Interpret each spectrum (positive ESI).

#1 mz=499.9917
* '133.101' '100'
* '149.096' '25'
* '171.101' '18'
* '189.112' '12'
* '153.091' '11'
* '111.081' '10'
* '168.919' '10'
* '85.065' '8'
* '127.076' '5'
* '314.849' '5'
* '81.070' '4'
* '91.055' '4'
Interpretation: Fragments with one fitting formula: 171.101 C9H15O3+, 149.096 C10H13O+, 133.101 C10H13+, 127.076 C7H11O2+, 111.081 C7H11O+, 85.065 C5H9O+. RT = 372 s

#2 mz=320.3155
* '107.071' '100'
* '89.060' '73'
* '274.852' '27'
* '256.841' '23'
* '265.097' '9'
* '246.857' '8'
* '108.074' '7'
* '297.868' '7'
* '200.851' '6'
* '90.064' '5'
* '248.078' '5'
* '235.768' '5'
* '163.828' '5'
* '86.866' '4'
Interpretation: Tentative composition C18H42NO3+. This ion alone may not settle the call. RT = 397 s.
Assigned peaks: 107.071: C4H11O3+

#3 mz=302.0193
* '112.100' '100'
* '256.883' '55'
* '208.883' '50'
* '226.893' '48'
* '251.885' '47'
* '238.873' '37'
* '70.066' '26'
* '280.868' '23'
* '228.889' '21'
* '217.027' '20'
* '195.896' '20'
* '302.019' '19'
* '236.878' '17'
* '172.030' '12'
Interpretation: Unknown. RT = 382 s

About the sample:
Sample origin: Homo sapiens
Mass spectrometer: Q Exactive
Material: blood plasma
Study: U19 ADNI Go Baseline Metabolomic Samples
Tags: plasma
Accession: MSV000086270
